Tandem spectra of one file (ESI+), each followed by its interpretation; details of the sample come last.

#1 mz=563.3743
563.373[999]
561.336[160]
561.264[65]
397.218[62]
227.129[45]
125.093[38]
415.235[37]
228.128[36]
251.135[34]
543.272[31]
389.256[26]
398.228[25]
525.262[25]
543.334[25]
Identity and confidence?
Best ion formula, uncertain: C27H56NaO10+. Another ion of the same compound would help confirm this. Retention 4.6 min.

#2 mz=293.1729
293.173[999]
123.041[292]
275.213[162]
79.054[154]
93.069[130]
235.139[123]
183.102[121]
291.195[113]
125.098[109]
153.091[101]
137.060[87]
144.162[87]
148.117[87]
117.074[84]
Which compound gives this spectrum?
Best ion formula, uncertain: C15H26NaO4+. A better scan would help confirm this. Retention 4.6 min.

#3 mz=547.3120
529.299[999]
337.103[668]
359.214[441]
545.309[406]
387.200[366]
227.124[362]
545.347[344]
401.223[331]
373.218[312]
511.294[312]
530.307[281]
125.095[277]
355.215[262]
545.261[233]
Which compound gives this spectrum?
Precursor loses H2O to 529.299. Formula: undetermined. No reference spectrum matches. Retention 4.6 min.

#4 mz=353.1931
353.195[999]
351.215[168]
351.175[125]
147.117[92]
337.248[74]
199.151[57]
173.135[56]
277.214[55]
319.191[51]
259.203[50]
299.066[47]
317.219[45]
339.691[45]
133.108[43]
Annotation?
Best ion formula, uncertain: C17H30NaO6+. Another ion of the same compound would help confirm this. Retention 4.6 min.

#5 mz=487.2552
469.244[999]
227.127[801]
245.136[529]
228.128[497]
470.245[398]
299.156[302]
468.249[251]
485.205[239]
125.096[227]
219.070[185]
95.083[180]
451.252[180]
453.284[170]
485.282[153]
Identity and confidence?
Best ion formula, uncertain: C25H35N4O6+. Retention 4.4 min.

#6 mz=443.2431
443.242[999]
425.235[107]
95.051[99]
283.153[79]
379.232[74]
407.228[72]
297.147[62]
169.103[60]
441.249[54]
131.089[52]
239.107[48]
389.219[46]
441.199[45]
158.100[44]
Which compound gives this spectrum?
Best ion formula, uncertain: C26H35O6+. Retention 4.4 min.

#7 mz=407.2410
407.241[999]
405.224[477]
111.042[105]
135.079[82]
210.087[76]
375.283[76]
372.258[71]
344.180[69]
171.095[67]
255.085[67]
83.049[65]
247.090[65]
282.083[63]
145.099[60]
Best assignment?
Best ion formula, uncertain: C21H36NaO6+. A better scan would help confirm this. Retention 4.5 min.

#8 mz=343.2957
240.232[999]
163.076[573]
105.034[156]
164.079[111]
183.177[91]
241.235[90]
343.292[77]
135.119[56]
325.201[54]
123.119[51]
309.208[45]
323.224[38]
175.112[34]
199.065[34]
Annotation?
Best ion formula, uncertain: C19H39N2O3+. A better scan would help confirm this. (p = 0.87). Retention 4.5 min.
Peak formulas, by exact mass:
343.292 C19H39N2O3+ (precursor)
240.232 C15H30NO+ (C4H9NO2 lost)
163.076 C10H11O2+ (C9H28N2O lost)
105.034 C7H5O+

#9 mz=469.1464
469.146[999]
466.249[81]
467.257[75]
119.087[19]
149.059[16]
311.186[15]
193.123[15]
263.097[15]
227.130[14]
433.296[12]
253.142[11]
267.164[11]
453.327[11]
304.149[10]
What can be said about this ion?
Best ion formula, uncertain: C23H26NaO9+. A better scan would help confirm this. Retention 4.4 min.

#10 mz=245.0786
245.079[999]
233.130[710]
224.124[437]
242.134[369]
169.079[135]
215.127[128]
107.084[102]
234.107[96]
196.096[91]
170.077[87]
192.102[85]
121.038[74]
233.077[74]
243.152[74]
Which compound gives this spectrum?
Best ion formula, uncertain: C12H14NaO4+. Some main peaks are unassigned, so the spectrum may be mixed. Retention 4.5 min.

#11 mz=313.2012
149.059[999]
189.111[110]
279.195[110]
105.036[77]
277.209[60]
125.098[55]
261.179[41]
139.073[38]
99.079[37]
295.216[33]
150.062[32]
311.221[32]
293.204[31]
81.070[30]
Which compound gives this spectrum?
Best ion formula, uncertain: C17H29O5+. (p = 0.82). Retention 4.6 min.
Chance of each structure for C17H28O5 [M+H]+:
7-O-methylkoninginin D, CCCCCCC(O)C1CC(OC)C2=C(O1)C(O)CCC2=O: 8%
CC(C)CCCCCC(=O)OC(=O)C1CCCCC1C(=O)O: 5%
none of these: 87%
Peak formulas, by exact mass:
149.059 C9H9O2+ (C8H20O3 lost)

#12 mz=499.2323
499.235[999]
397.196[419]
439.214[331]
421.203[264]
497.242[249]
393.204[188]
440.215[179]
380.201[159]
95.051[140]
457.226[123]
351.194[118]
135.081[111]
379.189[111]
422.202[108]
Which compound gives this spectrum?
Ion formula C28H35O8+; adduct and structure open. A better scan would help confirm this. Retention 4.3 min.

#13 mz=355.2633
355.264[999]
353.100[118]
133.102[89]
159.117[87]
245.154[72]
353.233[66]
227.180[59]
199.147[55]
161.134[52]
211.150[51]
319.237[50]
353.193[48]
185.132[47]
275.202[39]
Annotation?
Best ion formula, uncertain: C24H35O2+. A better scan would help confirm this. Retention 4.5 min.

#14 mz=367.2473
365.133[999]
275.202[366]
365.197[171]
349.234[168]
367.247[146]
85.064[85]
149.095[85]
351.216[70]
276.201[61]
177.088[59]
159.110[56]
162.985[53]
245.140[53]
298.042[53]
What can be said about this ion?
Best ion formula, uncertain: C21H35O5+. Retention 4.5 min.

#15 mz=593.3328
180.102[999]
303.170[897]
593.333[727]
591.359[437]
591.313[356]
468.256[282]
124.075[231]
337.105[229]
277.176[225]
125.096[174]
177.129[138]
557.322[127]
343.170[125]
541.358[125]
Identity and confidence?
C33H45N4O6+; most likely C33H44N4O6 as [M+H]+. No structure assigned. (p = 0.89). Retention 4.6 min.
Chance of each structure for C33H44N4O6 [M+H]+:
Urobilinogen, CCC1=C(C)C(Cc2[nH]c(Cc3[nH]c(CC4NC(=O)C(C)=C4CC)c(C)c3CCC(=O)O)c(CCC(=O)O)c2C)NC1=O: 47%
none of these: 53%
Peak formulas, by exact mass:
593.333 C33H45N4O6+ (precursor)
343.170 C24H23O2+
337.105 C18H15N3O4+•
303.170 C17H23N2O3+
277.176 C12H25N2O5+
180.102 C10H14NO2+
125.096 C8H13O+
124.075 C5H8N4+•

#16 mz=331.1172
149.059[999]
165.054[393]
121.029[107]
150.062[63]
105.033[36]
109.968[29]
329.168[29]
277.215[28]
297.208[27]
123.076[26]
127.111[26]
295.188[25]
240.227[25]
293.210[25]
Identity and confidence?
C18H19O6+; most likely C18H18O6 as [M+H]+. No structure assigned. A better scan would help confirm this. (p = 0.75). Retention 4.5 min.
Peak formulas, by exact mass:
165.054 C9H9O3+ (C9H10O3 lost)
149.059 C9H9O2+ (C9H10O4 lost)

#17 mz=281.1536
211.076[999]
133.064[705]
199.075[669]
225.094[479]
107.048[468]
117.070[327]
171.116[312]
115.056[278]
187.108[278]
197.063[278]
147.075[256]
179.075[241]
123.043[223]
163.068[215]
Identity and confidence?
Fragments with one fitting formula: 171.116 C13H15+, 117.070 C9H9+. Ranked ion formulas (unconfirmed): C19H21O2+ 0.49. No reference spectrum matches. Retention 4.4 min.

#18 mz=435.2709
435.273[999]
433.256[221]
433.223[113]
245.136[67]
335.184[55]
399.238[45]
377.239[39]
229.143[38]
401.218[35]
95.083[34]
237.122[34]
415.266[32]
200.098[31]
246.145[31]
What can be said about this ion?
Precursor loses HF to 415.266. Formula: undetermined. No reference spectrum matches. Retention 4.5 min.

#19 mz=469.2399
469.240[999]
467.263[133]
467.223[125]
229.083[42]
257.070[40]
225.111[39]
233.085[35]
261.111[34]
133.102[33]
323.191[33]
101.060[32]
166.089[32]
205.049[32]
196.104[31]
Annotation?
Best ion formula, uncertain: C22H38NaO9+. Another ion of the same compound would help confirm this. Retention 4.4 min.

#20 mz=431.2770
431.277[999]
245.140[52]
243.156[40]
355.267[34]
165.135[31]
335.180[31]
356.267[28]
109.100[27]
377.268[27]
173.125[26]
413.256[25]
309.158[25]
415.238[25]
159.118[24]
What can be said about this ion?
Best ion formula, uncertain: C24H40NaO5+. Retention 4.5 min.

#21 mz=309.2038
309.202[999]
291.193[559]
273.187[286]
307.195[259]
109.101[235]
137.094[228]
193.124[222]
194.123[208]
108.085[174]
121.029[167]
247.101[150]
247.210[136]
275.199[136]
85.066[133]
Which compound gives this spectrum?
Best ion formula, uncertain: C16H30NaO4+. Retention 4.4 min.

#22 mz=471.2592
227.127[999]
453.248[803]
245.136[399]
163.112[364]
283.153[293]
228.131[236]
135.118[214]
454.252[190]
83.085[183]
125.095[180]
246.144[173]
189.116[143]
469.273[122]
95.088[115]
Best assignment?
Best ion formula, uncertain: C24H39O9+. A better scan would help confirm this. (p = 0.81). Retention 4.6 min.
Peak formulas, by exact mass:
453.248 C24H37O8+ (H2O lost)
283.153 C15H23O5+ (C9H16O4 lost)
227.127 C12H19O4+
163.112 C11H15O+
125.095 C8H13O+
83.085 C6H11+

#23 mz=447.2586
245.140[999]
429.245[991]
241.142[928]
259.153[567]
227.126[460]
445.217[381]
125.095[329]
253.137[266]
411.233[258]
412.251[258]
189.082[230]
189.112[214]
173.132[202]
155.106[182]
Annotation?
Ion formula C22H39O9+; adduct and structure open. A better scan would help confirm this. Retention 4.4 min.

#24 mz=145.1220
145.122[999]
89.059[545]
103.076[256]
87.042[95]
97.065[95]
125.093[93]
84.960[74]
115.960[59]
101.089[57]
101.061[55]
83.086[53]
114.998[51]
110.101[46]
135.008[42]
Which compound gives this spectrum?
C8H17O2+; most likely C8H16O2 as [M+H]+. No structure assigned. A better scan would help confirm this. (p = 0.91). Retention 4.5 min.
Chance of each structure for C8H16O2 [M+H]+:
octanoate, CCCCCCCC(=O)O: 21%
6-Methylheptanoic acid, CC(C)CCCCC(=O)O: 5%
Methyl heptanoate, CCCCCCC(=O)OC: 4%
none of these: 70%
Peak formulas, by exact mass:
145.122 C8H17O2+ (precursor)
103.076 C5H11O2+ (C3H6 lost)
97.065 C6H9O+ (C2H8O lost)
83.086 C6H11+ (C2H6O2 lost)

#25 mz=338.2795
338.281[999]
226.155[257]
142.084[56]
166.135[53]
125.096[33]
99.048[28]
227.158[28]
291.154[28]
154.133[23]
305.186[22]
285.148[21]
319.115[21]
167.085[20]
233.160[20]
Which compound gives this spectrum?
Best ion formula, uncertain: C19H36N3O2+. A better scan would help confirm this. (p = 0.73). Retention 4.3 min.
Peak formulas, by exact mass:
338.281 C19H36N3O2+ (precursor)
226.155 C11H20N3O2+ (C8H16 lost)
167.085 C13H11+ (C6H25N3O2 lost)
166.135 C9H16N3+ (C10H20O2 lost)
125.096 C8H13O+

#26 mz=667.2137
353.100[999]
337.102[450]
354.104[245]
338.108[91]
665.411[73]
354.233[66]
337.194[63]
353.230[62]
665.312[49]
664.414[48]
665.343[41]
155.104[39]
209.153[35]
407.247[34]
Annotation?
Ranked ion formulas (unconfirmed): C33H35N2O13+ 0.17. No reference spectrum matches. Retention 4.5 min.

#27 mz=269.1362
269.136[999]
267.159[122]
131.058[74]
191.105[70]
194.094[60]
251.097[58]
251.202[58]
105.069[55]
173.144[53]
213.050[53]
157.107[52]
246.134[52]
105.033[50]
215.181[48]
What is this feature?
Ion formula C12H22NaO5+; adduct and structure open. Another ion of the same compound would help confirm this. Retention 4.6 min.

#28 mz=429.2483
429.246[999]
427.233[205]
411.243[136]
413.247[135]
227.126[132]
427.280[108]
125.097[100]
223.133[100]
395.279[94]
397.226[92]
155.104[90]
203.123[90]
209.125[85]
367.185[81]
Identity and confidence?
Formula: undetermined. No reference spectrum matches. Retention 4.4 min.

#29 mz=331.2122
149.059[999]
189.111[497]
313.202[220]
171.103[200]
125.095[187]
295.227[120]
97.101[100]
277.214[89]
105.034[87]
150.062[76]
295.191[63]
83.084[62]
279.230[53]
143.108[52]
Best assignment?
Best ion formula, uncertain: C17H31O6+. Another ion of the same compound would help confirm this. (p = 0.75). Retention 4.6 min.
Peak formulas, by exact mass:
313.202 C17H29O5+ (H2O lost)
295.191 C17H27O4+ (2 H2O lost)
149.059 C9H9O2+ (C8H22O4 lost)
105.034 C7H5O+
97.101 C7H13+

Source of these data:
Organism or sample type: Homo sapiens
Instrument: maXis
Material: feces
Dataset: Danone fermentation study
